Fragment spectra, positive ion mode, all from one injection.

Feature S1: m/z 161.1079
strong (>30%): 161.1077 [precursor]
medium (5-30%): 144.0813 [C10H10N+ (loss of NH3)]
weak (<5%): 61.9870 66.9299 68.0273 77.0666 134.0968 [C9H12N+ (loss of HCN)] 154.2006
C10H13N2+; most likely C10H12N2 as [M+H]+. No structure assigned. A better scan would help confirm this. Collision energy 20.
Chance of each structure for C10H12N2 [M+H]+: Anatabine, C1=CCC(c2cccnc2)NC1 (15%); Tryptamine, NCCc1c[nH]c2ccccc12 (3%); not listed (82%)

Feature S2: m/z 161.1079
strong (>30%): 161.1077 [precursor]
medium (5-30%): 144.0812 [C10H10N+ (loss of NH3)]
weak (<5%): 54.8911 118.0655 [C8H8N+ (loss of C2H5N)] 124.9626 132.0643 133.0764 [C8H9N2+ (loss of C2H4)] 133.1019 134.0968 [C9H12N+ (loss of HCN)] 153.9992
C10H13N2+; most likely C10H12N2 as [M+H]+. No structure assigned. Collision energy 20.
Chance of each structure for C10H12N2 [M+H]+: Anatabine, C1=CCC(c2cccnc2)NC1 (30%); not listed (70%)

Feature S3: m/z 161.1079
strong (>30%): 161.1078 [precursor]
medium (5-30%): 144.0812 [C10H10N+ (loss of NH3)]
weak (<5%): 65.9721 74.8964 137.8391
C10H13N2+; most likely C10H12N2 as [M+H]+. No structure assigned. A better scan would help confirm this. Collision energy 20.
Chance of each structure for C10H12N2 [M+H]+: Anatabine, C1=CCC(c2cccnc2)NC1 (15%); Tryptamine, NCCc1c[nH]c2ccccc12 (3%); NC1c2cnccc2CC12CC2 (3%); 5,7-dimethyl-1H-isoindol-1-amine, Cc1cc(C)c2c(c1)C=NC2N (3%); not listed (76%)

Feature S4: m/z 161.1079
strong (>30%): 161.1077 [precursor]
medium (5-30%): 144.0809 [C10H10N+ (loss of NH3)]
weak (<5%): 43.0066 56.9430 74.9598 74.9627 95.1095 120.1514 133.0763 [C8H9N2+ (loss of C2H4)]
C10H13N2+; most likely C10H12N2 as [M+H]+. No structure assigned. A better scan would help confirm this. Collision energy 20.
Chance of each structure for C10H12N2 [M+H]+: Anatabine, C1=CCC(c2cccnc2)NC1 (15%); Tryptamine, NCCc1c[nH]c2ccccc12 (3%); NC1c2cnccc2CC12CC2 (3%); 5,7-dimethyl-1H-isoindol-1-amine, Cc1cc(C)c2c(c1)C=NC2N (3%); not listed (76%)

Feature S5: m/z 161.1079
strong (>30%): 161.1077 [precursor]
medium (5-30%): 144.0811 [C10H10N+ (loss of NH3)]
weak (<5%): 58.9136 68.8933 79.0108 85.0305 133.0763 [C8H9N2+ (loss of C2H4)] 134.0969 [C9H12N+ (loss of HCN)]
C10H13N2+; most likely C10H12N2 as [M+H]+. No structure assigned. Collision energy 20.
Chance of each structure for C10H12N2 [M+H]+: Anatabine, C1=CCC(c2cccnc2)NC1 (17%); Tryptamine, NCCc1c[nH]c2ccccc12 (4%); NC1c2cnccc2CC12CC2 (3%); 5,7-dimethyl-1H-isoindol-1-amine, Cc1cc(C)c2c(c1)C=NC2N (3%); not listed (73%)

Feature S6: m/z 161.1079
strong (>30%): 161.1077 [precursor]
medium (5-30%): 144.0812 [C10H10N+ (loss of NH3)]
weak (<5%): 44.9276 48.9869 67.0409 67.8943 83.8686 94.0289 133.0763 [C8H9N2+ (loss of C2H4)] 133.1018 134.0969 [C9H12N+ (loss of HCN)] 154.0952
C10H13N2+; most likely C10H12N2 as [M+H]+. No structure assigned. A better scan would help confirm this. Collision energy 20.
Chance of each structure for C10H12N2 [M+H]+: Anatabine, C1=CCC(c2cccnc2)NC1 (22%); Tryptamine, NCCc1c[nH]c2ccccc12 (9%); NC1c2cnccc2CC12CC2 (7%); 4,12-diazatricyclo[7.2.1.02,7]dodeca-2(7),3,5-triene, c1cc2c(cn1)C1CCC(C2)N1 (5%); not listed (57%)

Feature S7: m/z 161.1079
strong (>30%): 161.1077 [precursor]
medium (5-30%): 144.0811 [C10H10N+ (loss of NH3)]
weak (<5%): 46.0166 57.0567 92.8760 94.0288 133.0764 [C8H9N2+ (loss of C2H4)] 134.0970 [C9H12N+ (loss of HCN)] 154.0217 154.0444
C10H13N2+; most likely C10H12N2 as [M+H]+. No structure assigned. A better scan would help confirm this. Collision energy 20.
Chance of each structure for C10H12N2 [M+H]+: Anatabine, C1=CCC(c2cccnc2)NC1 (15%); Tryptamine, NCCc1c[nH]c2ccccc12 (12%); NC1c2cnccc2CC12CC2 (6%); 4,12-diazatricyclo[7.2.1.02,7]dodeca-2(7),3,5-triene, c1cc2c(cn1)C1CCC(C2)N1 (4%); 6,12-diazatricyclo[7.2.1.02,7]dodeca-2(7),3,5-triene, c1cnc2c(c1)C1CCC(C2)N1 (3%); not listed (60%)

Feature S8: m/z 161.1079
strong (>30%): 161.1077 [precursor]
medium (5-30%): 144.0813 [C10H10N+ (loss of NH3)]
weak (<5%): 49.9585 94.0292 116.0250 118.0659 [C8H8N+ (loss of C2H5N)] 134.0970 [C9H12N+ (loss of HCN)] 153.9900 157.1098
C10H13N2+; most likely C10H12N2 as [M+H]+. No structure assigned. A better scan would help confirm this. Collision energy 20.
Chance of each structure for C10H12N2 [M+H]+: Anatabine, C1=CCC(c2cccnc2)NC1 (15%); Tryptamine, NCCc1c[nH]c2ccccc12 (12%); NC1c2cnccc2CC12CC2 (6%); 4,12-diazatricyclo[7.2.1.02,7]dodeca-2(7),3,5-triene, c1cc2c(cn1)C1CCC(C2)N1 (4%); 6,12-diazatricyclo[7.2.1.02,7]dodeca-2(7),3,5-triene, c1cnc2c(c1)C1CCC(C2)N1 (3%); not listed (60%)

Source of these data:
Organism or sample type: Bacteroides uniformis
MS platform: Thermo Orbitrap Exploris 480
Preparation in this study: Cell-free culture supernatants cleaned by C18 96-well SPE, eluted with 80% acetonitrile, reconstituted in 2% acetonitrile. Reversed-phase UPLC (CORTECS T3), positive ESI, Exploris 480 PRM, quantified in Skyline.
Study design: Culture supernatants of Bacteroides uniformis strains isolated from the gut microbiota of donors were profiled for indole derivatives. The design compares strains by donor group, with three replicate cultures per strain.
Medium: tryptic soy broth
Material: culture supernatant
Strain: strain G1
Run details: sample source: Human gut bacteria
Study: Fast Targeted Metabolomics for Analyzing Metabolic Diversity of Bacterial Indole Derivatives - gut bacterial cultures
